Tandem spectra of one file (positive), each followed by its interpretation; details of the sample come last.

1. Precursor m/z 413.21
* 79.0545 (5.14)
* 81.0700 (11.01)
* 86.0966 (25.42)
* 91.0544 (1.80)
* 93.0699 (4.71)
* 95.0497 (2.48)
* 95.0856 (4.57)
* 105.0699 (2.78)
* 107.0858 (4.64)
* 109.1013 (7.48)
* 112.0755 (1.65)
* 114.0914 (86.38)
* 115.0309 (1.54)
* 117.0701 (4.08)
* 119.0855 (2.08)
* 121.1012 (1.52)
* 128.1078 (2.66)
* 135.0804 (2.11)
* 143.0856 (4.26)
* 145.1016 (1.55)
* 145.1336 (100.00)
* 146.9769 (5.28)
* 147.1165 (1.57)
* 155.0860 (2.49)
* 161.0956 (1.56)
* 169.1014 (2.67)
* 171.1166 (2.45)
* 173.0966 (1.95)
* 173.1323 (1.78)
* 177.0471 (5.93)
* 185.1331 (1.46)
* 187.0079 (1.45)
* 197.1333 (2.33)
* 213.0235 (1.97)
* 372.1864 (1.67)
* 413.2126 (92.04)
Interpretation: By mass alone: 145.1336 C7H17N2O+, 114.0914 C6H12NO+, 109.1013 C8H13+, 86.0966 C5H12N+, 81.0700 C6H9+, 79.0545 C6H7+. Elutes at 532 s.

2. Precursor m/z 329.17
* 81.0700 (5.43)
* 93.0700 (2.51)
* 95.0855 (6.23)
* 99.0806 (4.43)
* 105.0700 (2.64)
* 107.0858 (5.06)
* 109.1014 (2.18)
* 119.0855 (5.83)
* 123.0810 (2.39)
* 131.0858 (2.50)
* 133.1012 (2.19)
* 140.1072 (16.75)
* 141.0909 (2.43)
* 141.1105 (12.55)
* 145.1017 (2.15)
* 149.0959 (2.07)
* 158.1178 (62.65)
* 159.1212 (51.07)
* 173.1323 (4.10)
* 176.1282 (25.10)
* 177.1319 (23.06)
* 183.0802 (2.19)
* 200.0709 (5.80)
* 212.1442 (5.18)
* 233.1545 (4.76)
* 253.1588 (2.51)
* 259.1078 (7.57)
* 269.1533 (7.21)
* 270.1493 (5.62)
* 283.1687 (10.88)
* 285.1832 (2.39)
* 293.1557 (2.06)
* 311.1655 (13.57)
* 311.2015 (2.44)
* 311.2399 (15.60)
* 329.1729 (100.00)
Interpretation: By mass alone: 158.1178 C8H16NO2+, 140.1072 C8H14NO+, 119.0855 C9H11+, 107.0858 C8H11+, 99.0806 C6H11O+, 95.0855 C7H11+, 81.0700 C6H9+. Elutes at 532 s.

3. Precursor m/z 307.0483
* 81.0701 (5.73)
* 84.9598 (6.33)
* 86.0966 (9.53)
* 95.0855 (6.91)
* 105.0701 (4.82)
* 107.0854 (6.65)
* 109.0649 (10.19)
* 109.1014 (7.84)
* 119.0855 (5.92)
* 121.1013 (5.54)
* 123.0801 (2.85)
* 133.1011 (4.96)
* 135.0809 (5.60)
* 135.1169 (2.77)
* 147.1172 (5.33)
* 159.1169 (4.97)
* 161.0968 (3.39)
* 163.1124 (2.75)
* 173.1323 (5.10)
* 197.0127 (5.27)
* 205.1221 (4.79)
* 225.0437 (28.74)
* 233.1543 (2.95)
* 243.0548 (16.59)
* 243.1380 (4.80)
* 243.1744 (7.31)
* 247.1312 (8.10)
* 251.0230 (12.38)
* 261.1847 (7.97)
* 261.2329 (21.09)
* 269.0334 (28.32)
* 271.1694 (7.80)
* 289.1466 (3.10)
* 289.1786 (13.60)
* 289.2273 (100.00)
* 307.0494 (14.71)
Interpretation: Likely metal adduct ion. A better scan would help confirm this. Estimated probability 0.86. Elutes at 535 s.

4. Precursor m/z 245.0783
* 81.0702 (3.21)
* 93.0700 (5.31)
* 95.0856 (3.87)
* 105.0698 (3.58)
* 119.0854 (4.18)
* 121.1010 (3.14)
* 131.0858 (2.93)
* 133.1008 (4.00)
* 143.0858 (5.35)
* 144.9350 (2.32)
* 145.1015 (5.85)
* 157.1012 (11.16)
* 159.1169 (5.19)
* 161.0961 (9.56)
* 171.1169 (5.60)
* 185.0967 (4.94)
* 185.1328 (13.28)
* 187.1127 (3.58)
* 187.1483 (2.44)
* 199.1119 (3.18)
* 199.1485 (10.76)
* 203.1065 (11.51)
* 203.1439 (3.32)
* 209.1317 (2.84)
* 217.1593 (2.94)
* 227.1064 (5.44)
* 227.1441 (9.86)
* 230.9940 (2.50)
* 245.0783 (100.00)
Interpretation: By mass alone: 143.0858 C11H11+, 131.0858 C10H11+, 121.1010 C9H13+, 119.0854 C9H11+, 105.0698 C8H9+, 95.0856 C7H11+, 93.0700 C7H9+, 81.0702 C6H9+. Elutes at 536 s.

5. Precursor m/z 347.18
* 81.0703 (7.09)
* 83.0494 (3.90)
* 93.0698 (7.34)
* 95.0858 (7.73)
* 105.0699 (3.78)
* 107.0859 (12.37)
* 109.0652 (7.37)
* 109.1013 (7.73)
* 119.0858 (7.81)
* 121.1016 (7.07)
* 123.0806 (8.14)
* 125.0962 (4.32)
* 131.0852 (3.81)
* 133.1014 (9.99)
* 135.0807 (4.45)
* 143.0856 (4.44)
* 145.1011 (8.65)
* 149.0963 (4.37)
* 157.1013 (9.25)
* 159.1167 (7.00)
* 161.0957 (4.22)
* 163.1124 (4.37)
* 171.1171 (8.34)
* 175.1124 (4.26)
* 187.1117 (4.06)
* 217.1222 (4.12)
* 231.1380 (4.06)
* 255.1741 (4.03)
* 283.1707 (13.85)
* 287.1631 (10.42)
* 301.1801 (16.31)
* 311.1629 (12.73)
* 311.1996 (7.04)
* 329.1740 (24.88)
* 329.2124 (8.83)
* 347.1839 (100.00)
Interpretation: By mass alone: 171.1171 C13H15+, 163.1124 C11H15O+, 159.1167 C12H15+, 157.1013 C12H13+, 149.0963 C10H13O+, 143.0856 C11H11+, 135.0807 C9H11O+, 131.0852 C10H11+, 125.0962 C8H13O+, 123.0806 C8H11O+, 121.1016 C9H13+, 119.0858 C9H11+, 109.1013 C8H13+, 109.0652 C7H9O+, 107.0859 C8H11+, 105.0699 C8H9+, 95.0858 C7H11+, 93.0698 C7H9+, 83.0494 C5H7O+, 81.0703 C6H9+. Elutes at 537 s.

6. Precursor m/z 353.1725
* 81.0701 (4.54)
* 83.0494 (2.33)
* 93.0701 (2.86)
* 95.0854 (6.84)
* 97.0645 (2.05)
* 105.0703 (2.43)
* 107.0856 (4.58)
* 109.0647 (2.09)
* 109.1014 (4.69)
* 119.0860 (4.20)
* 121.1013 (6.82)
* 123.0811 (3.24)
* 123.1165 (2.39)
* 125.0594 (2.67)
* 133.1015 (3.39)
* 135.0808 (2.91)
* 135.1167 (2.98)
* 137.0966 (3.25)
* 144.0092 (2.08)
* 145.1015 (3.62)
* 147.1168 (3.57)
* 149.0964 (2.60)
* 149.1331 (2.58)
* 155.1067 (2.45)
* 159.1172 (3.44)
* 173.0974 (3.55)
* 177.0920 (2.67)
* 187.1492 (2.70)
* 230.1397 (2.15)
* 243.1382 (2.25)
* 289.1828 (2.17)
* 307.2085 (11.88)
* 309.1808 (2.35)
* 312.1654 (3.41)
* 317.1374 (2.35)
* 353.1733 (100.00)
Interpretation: By mass alone: 159.1172 C12H15+, 155.1067 C9H15O2+, 149.1331 C11H17+, 149.0964 C10H13O+, 147.1168 C11H15+, 137.0966 C9H13O+, 135.1167 C10H15+, 135.0808 C9H11O+, 123.1165 C9H15+, 123.0811 C8H11O+, 121.1013 C9H13+, 119.0860 C9H11+, 109.1014 C8H13+, 109.0647 C7H9O+, 107.0856 C8H11+, 105.0703 C8H9+, 97.0645 C6H9O+, 95.0854 C7H11+, 93.0701 C7H9+, 83.0494 C5H7O+, 81.0701 C6H9+. Elutes at 538 s.

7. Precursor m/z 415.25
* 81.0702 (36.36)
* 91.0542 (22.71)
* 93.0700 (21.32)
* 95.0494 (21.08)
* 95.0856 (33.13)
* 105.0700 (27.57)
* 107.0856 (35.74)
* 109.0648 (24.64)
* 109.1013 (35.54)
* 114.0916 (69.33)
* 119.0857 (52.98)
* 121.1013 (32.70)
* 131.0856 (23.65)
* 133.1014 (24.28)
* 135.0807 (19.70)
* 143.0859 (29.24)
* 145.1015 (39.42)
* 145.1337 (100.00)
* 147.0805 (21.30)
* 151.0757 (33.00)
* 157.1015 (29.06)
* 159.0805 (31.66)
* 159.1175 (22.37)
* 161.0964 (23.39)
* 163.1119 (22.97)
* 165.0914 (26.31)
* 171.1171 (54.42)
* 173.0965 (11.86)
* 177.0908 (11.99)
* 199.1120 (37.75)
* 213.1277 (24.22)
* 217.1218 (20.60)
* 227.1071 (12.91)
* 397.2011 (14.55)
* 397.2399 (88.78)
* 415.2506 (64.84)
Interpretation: By mass alone: 171.1171 C13H15+, 165.0914 C10H13O2+, 163.1119 C11H15O+, 159.1175 C12H15+, 157.1015 C12H13+, 151.0757 C9H11O2+, 145.1337 C7H17N2O+, 143.0859 C11H11+, 135.0807 C9H11O+, 131.0856 C10H11+, 121.1013 C9H13+, 119.0857 C9H11+, 114.0916 C6H12NO+, 109.1013 C8H13+, 109.0648 C7H9O+, 107.0856 C8H11+, 105.0700 C8H9+, 95.0856 C7H11+, 95.0494 C6H7O+, 93.0700 C7H9+, 91.0542 C7H7+, 81.0702 C6H9+. Elutes at 538 s.

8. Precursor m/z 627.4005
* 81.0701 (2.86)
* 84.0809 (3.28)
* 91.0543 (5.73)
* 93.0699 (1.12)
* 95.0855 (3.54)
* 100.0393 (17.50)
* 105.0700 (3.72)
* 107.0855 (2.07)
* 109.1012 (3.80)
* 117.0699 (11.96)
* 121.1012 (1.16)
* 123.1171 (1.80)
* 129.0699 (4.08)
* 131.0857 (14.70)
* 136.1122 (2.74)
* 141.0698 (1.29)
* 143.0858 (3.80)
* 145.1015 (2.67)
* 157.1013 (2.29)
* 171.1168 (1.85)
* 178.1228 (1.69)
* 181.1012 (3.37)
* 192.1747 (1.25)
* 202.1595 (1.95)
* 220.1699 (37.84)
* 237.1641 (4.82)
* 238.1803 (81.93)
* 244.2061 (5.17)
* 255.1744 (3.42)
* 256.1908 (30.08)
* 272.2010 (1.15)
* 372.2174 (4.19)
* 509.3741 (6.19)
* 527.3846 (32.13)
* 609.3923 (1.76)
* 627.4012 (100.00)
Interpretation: By mass alone: 131.0857 C10H11+, 117.0699 C9H9+, 100.0393 C4H6NO2+, 91.0543 C7H7+. Elutes at 539 s.

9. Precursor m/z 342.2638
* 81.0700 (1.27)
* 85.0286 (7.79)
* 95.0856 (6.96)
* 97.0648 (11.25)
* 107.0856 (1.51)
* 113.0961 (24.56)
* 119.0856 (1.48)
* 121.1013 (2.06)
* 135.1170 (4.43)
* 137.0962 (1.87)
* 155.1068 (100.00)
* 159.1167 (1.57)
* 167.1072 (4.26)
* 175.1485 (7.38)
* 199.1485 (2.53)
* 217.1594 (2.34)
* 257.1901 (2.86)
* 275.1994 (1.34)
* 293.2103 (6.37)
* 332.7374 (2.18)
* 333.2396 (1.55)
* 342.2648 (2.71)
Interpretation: By mass alone: 155.1068 C9H15O2+, 113.0961 C7H13O+, 97.0648 C6H9O+, 95.0856 C7H11+, 85.0286 C4H5O2+. Elutes at 542 s.

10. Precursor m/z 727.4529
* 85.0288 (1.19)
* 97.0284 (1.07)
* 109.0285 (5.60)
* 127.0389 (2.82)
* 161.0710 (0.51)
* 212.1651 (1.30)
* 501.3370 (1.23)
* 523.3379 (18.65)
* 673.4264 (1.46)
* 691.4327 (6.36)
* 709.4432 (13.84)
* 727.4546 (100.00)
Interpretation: By mass alone: 127.0389 C6H7O3+, 109.0285 C6H5O2+, 97.0284 C5H5O2+, 85.0288 C4H5O2+. Elutes at 543 s.

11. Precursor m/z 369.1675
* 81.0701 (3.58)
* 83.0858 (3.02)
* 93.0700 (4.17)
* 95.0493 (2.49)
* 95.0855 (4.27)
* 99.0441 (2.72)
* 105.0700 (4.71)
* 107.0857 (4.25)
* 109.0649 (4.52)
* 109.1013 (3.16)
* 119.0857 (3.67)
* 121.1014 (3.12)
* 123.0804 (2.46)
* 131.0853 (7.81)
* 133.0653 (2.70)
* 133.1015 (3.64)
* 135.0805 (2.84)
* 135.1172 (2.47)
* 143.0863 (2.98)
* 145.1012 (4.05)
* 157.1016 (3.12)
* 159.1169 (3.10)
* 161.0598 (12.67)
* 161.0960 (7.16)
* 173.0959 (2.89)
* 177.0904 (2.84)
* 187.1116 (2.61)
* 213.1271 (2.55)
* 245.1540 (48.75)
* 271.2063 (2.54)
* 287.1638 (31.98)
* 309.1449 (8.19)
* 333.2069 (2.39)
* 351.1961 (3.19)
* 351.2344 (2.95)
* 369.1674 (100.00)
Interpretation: By mass alone: 159.1169 C12H15+, 157.1016 C12H13+, 143.0863 C11H11+, 135.1172 C10H15+, 135.0805 C9H11O+, 131.0853 C10H11+, 123.0804 C8H11O+, 121.1014 C9H13+, 119.0857 C9H11+, 109.1013 C8H13+, 109.0649 C7H9O+, 107.0857 C8H11+, 105.0700 C8H9+, 99.0441 C5H7O2+, 95.0855 C7H11+, 95.0493 C6H7O+, 93.0700 C7H9+, 83.0858 C6H11+, 81.0701 C6H9+. Elutes at 543 s.

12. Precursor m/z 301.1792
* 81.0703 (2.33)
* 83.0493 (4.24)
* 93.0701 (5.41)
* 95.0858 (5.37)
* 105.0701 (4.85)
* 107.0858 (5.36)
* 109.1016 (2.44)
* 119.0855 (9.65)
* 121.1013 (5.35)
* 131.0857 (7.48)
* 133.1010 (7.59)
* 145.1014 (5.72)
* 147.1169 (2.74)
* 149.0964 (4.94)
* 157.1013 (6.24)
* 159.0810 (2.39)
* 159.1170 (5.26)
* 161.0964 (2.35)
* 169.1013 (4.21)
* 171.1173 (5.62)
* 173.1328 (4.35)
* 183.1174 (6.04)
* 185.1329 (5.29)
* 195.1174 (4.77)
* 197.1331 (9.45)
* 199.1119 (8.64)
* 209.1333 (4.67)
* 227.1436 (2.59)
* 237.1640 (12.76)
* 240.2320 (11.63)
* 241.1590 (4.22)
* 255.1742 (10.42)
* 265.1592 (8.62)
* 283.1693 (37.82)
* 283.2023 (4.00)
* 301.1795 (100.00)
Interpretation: By mass alone: 173.1328 C13H17+, 171.1173 C13H15+, 169.1013 C13H13+, 159.1170 C12H15+, 157.1013 C12H13+, 149.0964 C10H13O+, 147.1169 C11H15+, 131.0857 C10H11+, 121.1013 C9H13+, 119.0855 C9H11+, 109.1016 C8H13+, 107.0858 C8H11+, 105.0701 C8H9+, 95.0858 C7H11+, 93.0701 C7H9+, 83.0493 C5H7O+, 81.0703 C6H9+. Elutes at 544 s.

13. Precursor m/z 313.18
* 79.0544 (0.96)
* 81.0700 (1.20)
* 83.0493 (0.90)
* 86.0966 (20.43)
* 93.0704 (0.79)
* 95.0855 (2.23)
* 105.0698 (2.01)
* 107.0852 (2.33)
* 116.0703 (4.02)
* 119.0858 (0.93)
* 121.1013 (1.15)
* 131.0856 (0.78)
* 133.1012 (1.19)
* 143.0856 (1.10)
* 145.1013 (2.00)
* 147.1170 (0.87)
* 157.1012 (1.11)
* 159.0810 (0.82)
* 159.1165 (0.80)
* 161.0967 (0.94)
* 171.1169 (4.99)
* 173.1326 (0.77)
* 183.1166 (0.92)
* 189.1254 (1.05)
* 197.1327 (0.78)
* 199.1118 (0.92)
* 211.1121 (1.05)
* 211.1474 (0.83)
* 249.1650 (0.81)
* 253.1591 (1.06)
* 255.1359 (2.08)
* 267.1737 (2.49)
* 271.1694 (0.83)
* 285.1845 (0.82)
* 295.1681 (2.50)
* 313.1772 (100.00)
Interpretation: By mass alone: 171.1169 C13H15+, 157.1012 C12H13+, 143.0856 C11H11+, 121.1013 C9H13+, 107.0852 C8H11+, 105.0698 C8H9+, 95.0855 C7H11+, 86.0966 C5H12N+, 81.0700 C6H9+. Elutes at 545 s.

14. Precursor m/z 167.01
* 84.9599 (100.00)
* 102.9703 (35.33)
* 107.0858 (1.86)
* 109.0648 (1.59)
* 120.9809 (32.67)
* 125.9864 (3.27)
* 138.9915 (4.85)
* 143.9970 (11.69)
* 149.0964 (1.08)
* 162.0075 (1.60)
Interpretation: Probably not a sample metabolite as such: calcium adduct ion, CaC3H8N2O2Na+. Estimated probability 0.86. Elutes at 546 s.

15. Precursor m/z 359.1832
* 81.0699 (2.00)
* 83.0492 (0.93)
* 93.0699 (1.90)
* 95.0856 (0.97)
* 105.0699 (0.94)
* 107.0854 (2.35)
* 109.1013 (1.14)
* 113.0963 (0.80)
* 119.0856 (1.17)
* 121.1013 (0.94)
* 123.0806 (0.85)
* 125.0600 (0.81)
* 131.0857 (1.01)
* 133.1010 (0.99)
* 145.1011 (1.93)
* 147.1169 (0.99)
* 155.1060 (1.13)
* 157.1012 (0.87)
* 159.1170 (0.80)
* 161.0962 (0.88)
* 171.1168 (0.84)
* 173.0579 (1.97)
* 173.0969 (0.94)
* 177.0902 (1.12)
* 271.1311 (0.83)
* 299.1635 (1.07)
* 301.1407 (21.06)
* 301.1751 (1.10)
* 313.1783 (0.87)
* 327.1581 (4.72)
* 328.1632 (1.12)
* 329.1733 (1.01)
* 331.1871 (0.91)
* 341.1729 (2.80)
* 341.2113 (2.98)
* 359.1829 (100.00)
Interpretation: By mass alone: 119.0856 C9H11+, 109.1013 C8H13+, 107.0854 C8H11+, 93.0699 C7H9+, 81.0699 C6H9+. Elutes at 546 s.

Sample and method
Source given for the study: environmental samples
MS platform: Q Exactive
Run details: extract: PPL solid-phase extraction, methanol elution; material: seawater dissolved organic matter; method: C18 reverse phase, positive ESI, Q Exactive; latitude and longitude as deposited: 34.85 N, 121.44 W
Title: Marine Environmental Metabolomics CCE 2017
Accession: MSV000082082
